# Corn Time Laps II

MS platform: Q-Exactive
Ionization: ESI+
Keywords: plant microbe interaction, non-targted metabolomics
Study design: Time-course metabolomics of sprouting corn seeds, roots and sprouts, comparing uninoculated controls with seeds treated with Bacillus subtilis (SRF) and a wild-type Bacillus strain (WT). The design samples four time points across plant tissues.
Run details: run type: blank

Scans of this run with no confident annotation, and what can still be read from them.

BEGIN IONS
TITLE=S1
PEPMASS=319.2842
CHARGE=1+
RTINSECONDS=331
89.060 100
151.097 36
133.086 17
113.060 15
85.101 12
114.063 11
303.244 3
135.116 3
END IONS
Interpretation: [M+H]+ of C18H38O4; probably Triethylene Glycol Monododecyl Ether, CCCCCCCCCCCCOCCOCCOCCO or a near isomer. Class: Organooxygen compounds.
Fragment ions: 85.101 C6H13+ | 113.060 C6H9O2+ | 151.097 C6H15O4+
Possible structures for C18H38O4 [M+H]+ (probability): 0.78 Triethylene Glycol Monododecyl Ether, CCCCCCCCCCCCOCCOCCOCCO | 0.22 none of these

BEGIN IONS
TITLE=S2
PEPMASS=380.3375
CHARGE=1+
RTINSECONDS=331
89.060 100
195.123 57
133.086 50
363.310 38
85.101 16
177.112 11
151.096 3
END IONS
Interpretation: [M+NH4]+ of C20H42O5; probably 3,6,9,12-Tetraoxatetracosan-1-ol, CCCCCCCCCCCCOCCOCCOCCOCCO or a near isomer. Class: Organooxygen compounds.
Fragment ions: 85.101 C6H13+ | 195.123 C8H19O5+ | 363.310 C20H43O5+ loss of NH3
Possible structures for C20H42O5 [M+NH4]+ (probability): 0.82 3,6,9,12-Tetraoxatetracosan-1-ol, CCCCCCCCCCCCOCCOCCOCCOCCO | 0.06 2-[2-[2-[2-(3-methylundecoxy)ethoxy]ethoxy]ethoxy]ethanol, CCCCCCCCC(C)CCOCCOCCOCCOCCO | 0.12 none of these

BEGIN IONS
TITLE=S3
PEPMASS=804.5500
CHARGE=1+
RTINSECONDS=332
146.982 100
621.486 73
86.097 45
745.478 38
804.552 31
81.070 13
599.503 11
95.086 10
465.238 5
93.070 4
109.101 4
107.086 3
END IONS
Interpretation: Tentatively the lipid PC 36:4 (C44H80NO8P, [M+Na]+).
Fragment ions: 81.070 C6H9+ | 86.097 C5H12N+ | 93.070 C7H9+ | 95.086 C7H11+ | 146.982 C2H5NaO4P+ | 745.478 C41H71NaO8P+ loss of C3H9N | 804.552 precursor

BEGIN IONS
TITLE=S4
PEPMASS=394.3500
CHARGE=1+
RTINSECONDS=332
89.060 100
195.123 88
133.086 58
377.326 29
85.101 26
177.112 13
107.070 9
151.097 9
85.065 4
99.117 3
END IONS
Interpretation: C21H48NO5+; most likely C21H44O5 as [M+NH4]+. No structure assigned. Class: Organooxygen compounds. A better scan would help confirm this.
Fragment ions: 85.101 C6H13+ | 107.070 C4H11O3+ | 151.097 C6H15O4+ | 195.123 C8H19O5+ | 377.326 C21H45O5+ loss of NH3
Possible structures for C21H44O5 [M+NH4]+ (probability): 0.12 2-[2-[2-(2-tridecoxyethoxy)ethoxy]ethoxy]ethanol, CCCCCCCCCCCCCOCCOCCOCCOCCO | 0.06 2-[2-[2-(2-tridecan-7-yloxyethoxy)ethoxy]ethoxy]ethanol, CCCCCCC(CCCCCC)OCCOCCOCCOCCO | 0.04 CCCCCCCCCCCC(C)OCCOCCOCCOCCO (in silico) | 0.78 none of these

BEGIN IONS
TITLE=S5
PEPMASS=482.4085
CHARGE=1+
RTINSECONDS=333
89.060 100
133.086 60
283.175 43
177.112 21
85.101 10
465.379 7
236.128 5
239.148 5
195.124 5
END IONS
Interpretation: C25H56NO7+; most likely C25H52O7 as [M+NH4]+. No structure assigned.
Fragment ions: 85.101 C6H13+ | 195.124 C8H19O5+ | 239.148 C10H23O6+ | 283.175 C12H27O7+ | 465.379 C25H53O7+ loss of NH3
Possible structures for C25H52O7 [M+NH4]+ (probability): 0.27 CCCCCCCCCCCCCOCCOCCOCCOCCOCCOCCO | 0.08 CCCCCCCCCCCC(C)OCCOCCOCCOCCOCCOCCO (in silico) | 0.65 none of these

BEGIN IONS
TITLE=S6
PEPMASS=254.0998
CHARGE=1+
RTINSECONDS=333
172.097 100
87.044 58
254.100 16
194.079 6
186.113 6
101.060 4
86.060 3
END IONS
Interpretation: [M+Na]+ of C10H17NO5; best candidate, uncertain: 2-[acetyl(2-acetyloxyethyl)amino]ethyl acetate, CC(=O)OCCN(CCOC(C)=O)C(C)=O. Class: Carboxylic acids and derivatives.
Fragment ions: 87.044 C4H7O2+ | 172.097 C8H14NO3+ loss of C2H3NaO2 | 186.113 C9H16NO3+ loss of CHNaO2 | 194.079 C8H13NNaO3+ loss of C2H4O2 | 254.100 precursor
Possible structures for C10H17NO5 [M+Na]+ (probability): 0.65 2-[acetyl(2-acetyloxyethyl)amino]ethyl acetate, CC(=O)OCCN(CCOC(C)=O)C(C)=O | 0.35 none of these

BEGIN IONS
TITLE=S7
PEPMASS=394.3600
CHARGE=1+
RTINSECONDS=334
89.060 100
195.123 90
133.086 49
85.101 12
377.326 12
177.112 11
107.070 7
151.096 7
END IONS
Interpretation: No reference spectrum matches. No confident formula. Fragments with one fitting formula: 107.070 C4H11O3+, 89.060 C4H9O2+, 85.101 C6H13+. Often a marker: 89.060 (polyethylene glycol unit); isomers are possible.

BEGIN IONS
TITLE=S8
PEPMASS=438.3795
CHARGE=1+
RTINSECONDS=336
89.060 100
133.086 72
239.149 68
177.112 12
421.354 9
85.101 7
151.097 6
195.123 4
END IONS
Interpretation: C23H52NO6+; most likely C23H48O6 as [M+NH4]+. No structure assigned. Class: Organooxygen compounds.
Fragment ions: 85.101 C6H13+ | 151.097 C6H15O4+ | 195.123 C8H19O5+ | 239.149 C10H23O6+ | 421.354 C23H49O6+ loss of NH3
Possible structures for C23H48O6 [M+NH4]+ (probability): 0.20 2-[2-[2-[2-(2-tridecoxyethoxy)ethoxy]ethoxy]ethoxy]ethanol, CCCCCCCCCCCCCOCCOCCOCCOCCOCCO | 0.11 CCCCCCCCCCCC(C)OCCOCCOCCOCCOCCO (in silico) | 0.69 none of these

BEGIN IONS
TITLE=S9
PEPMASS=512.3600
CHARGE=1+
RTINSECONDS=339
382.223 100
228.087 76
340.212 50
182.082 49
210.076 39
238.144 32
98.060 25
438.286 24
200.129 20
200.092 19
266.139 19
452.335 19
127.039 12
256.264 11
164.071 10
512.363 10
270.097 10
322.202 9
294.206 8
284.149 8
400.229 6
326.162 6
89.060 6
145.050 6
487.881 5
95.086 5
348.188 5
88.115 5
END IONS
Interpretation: C28H50NO7+; most likely C28H49NO7 as [M+H]+. No structure assigned. A better scan would help confirm this.
Fragment ions: 95.086 C7H11+ | 98.060 C5H8NO+ | 127.039 C6H7O3+ | 145.050 C6H9O4+ | 164.071 C9H10NO2+ | 182.082 C9H12NO3+ | 200.092 C9H14NO4+ | 200.129 C10H18NO3+ | 210.076 C10H12NO4+ | 228.087 C10H14NO5+ | 238.144 C13H20NO3+ | 256.264 C16H34NO+ | 266.139 C14H20NO4+ | 270.097 C12H16NO6+ | 284.149 C14H22NO5+ | 294.206 C17H28NO3+ | 322.202 C18H28NO4+ | 326.162 C16H24NO6+ | 340.212 C18H30NO5+ | 382.223 C20H32NO6+ | 438.286 C24H40NO6+ loss of C4H10O | 452.335 C26H46NO5+ loss of C2H4O2 | 512.363 precursor

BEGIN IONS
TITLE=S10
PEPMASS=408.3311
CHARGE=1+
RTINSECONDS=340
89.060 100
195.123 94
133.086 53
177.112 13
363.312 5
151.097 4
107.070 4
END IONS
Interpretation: [M+NH4]+ of C21H42O6; a weak lead is 2-[2-[2-(2-dodecoxyethoxy)ethoxy]ethoxy]ethyl formate, CCCCCCCCCCCCOCCOCCOCCOCCOC=O or something close to it.
Fragment ions: 151.097 C6H15O4+ | 195.123 C8H19O5+ | 363.312 C20H43O5+ loss of CH3NO
Possible structures for C21H42O6 [M+NH4]+ (probability): 0.66 2-[2-[2-(2-dodecoxyethoxy)ethoxy]ethoxy]ethyl formate, CCCCCCCCCCCCOCCOCCOCCOCCOC=O | 0.34 none of these

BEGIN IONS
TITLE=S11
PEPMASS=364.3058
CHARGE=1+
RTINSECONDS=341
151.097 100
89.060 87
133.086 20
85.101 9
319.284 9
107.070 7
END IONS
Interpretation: [M+NH4]+ of C19H38O5; a weak lead is 2-[2-(2-dodecoxyethoxy)ethoxy]ethyl formate, CCCCCCCCCCCCOCCOCCOCCOC=O or something close to it.
Fragment ions: 85.101 C6H13+ | 107.070 C4H11O3+ | 151.097 C6H15O4+ | 319.284 C18H39O4+ loss of CH3NO
Possible structures for C19H38O5 [M+NH4]+ (probability): 0.60 2-[2-(2-dodecoxyethoxy)ethoxy]ethyl formate, CCCCCCCCCCCCOCCOCCOCCOC=O | 0.40 none of these

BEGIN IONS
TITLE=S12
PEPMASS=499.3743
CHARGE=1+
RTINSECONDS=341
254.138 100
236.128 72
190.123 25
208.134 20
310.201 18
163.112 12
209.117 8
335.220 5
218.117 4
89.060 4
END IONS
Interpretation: Ion formula probably C27H51N2O6+.
Fragment ions: 163.112 C11H15O+ | 190.123 C12H16NO+ | 208.134 C12H18NO2+ | 209.117 C12H17O3+ | 218.117 C13H16NO2+ | 236.128 C13H18NO3+ | 254.138 C13H20NO4+ | 310.201 C17H28NO4+ | 335.220 C15H31N2O6+

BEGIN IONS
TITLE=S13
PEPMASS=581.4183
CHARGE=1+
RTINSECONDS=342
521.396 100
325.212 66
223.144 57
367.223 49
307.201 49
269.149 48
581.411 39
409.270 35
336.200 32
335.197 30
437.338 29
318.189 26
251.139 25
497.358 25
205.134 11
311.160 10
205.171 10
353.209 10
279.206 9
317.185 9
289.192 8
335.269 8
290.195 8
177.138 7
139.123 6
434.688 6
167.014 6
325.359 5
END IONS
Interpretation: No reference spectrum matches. Tentative formulas, best first: C32H57N2O7+ (100% of fragment height). Neutral losses: C2H4O2 to 521.396. Fragments with one fitting formula: 139.123 C8H15N2+.

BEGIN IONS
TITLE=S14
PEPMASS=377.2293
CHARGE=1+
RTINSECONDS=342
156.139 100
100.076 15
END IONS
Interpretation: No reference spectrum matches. Tentative formulas, best first: C17H33N2O7+ (81% of fragment height).

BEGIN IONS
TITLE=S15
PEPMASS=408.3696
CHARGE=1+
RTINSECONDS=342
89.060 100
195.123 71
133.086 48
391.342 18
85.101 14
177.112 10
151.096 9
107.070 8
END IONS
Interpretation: [M+NH4]+ of C22H46O5; a weak lead is 2-[2-[2-(2-tetradecoxyethoxy)ethoxy]ethoxy]ethanol, CCCCCCCCCCCCCCOCCOCCOCCOCCO or something close to it. Class: Organooxygen compounds.
Fragment ions: 85.101 C6H13+ | 107.070 C4H11O3+ | 151.096 C6H15O4+ | 195.123 C8H19O5+ | 391.342 C22H47O5+ loss of NH3
Possible structures for C22H46O5 [M+NH4]+ (probability): 0.69 2-[2-[2-(2-tetradecoxyethoxy)ethoxy]ethoxy]ethanol, CCCCCCCCCCCCCCOCCOCCOCCOCCO | 0.31 none of these

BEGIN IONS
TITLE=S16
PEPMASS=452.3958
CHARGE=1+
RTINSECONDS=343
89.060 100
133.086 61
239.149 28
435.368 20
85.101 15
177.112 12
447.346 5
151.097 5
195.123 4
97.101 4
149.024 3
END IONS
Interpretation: [M+NH4]+ of C24H50O6; probably CCCCCCCCCCCCCCOCCOCCOCCOCCOCCO or a near isomer. Class: Organooxygen compounds.
Fragment ions: 85.101 C6H13+ | 151.097 C6H15O4+ | 239.149 C10H23O6+ | 435.368 C24H51O6+ loss of NH3
Possible structures for C24H50O6 [M+NH4]+ (probability): 0.73 CCCCCCCCCCCCCCOCCOCCOCCOCCOCCO | 0.27 none of these

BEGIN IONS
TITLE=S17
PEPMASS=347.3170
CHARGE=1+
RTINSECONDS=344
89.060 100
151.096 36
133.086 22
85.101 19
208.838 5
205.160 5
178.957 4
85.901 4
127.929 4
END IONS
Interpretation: [M+H]+ of C20H42O4; a weak lead is 2-[2-(2-tetradecoxyethoxy)ethoxy]ethanol, CCCCCCCCCCCCCCOCCOCCOCCO or something close to it. Class: Organooxygen compounds.
Fragment ions: 85.101 C6H13+ | 151.096 C6H15O4+
Possible structures for C20H42O4 [M+H]+ (probability): 0.54 2-[2-(2-tetradecoxyethoxy)ethoxy]ethanol, CCCCCCCCCCCCCCOCCOCCOCCO | 0.46 none of these

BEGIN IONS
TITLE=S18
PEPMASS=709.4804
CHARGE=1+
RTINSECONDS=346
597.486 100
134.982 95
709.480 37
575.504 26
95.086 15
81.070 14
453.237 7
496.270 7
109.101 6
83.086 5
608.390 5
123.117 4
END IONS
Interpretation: C38H71NaO8P+; most likely C38H71O8P as [M+Na]+. No structure assigned. Class: Glycerophospholipids.
Fragment ions: 81.070 C6H9+ | 83.086 C6H11+ | 95.086 C7H11+ | 109.101 C8H13+ | 123.117 C9H15+ | 134.982 CH5NaO4P+ | 453.237 C22H39NaO6P+ | 709.480 precursor
Possible structures for C38H71O8P [M+Na]+ (probability): 0.30 CCCCCC=CCC=CCCCCCCCC(=O)OC(COC(=O)CCCCCCCCCCCCCCC)COP(=O)(O)OC | 0.05 CCCCCC=CCC=CCCCCCCCC(=O)OCC(COP(=O)(O)OC)OC(=O)CCCCCCCCCCCCCCC (in silico) | 0.04 CCCCCCC=CCC=CCCCCCCCC(=O)OC(COC(=O)CCCCCCCCCCCCCC)COP(=O)(O)OC | 0.03 CCCCCC=CCC=CCCCCCCCCCC(=O)OC(COC(=O)CCCCCCCCCCCCC)COP(=O)(O)OC | 0.58 none of these

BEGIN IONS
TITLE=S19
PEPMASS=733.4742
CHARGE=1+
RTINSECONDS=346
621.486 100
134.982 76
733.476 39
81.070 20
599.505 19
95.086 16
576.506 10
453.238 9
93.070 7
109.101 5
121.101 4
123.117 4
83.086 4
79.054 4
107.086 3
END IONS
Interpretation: Ion formula probably C40H71NaO8P+. Class: Glycerophospholipids.
Fragment ions: 81.070 C6H9+ | 93.070 C7H9+ | 95.086 C7H11+ | 109.101 C8H13+ | 121.101 C9H13+ | 134.982 CH5NaO4P+ | 733.476 precursor
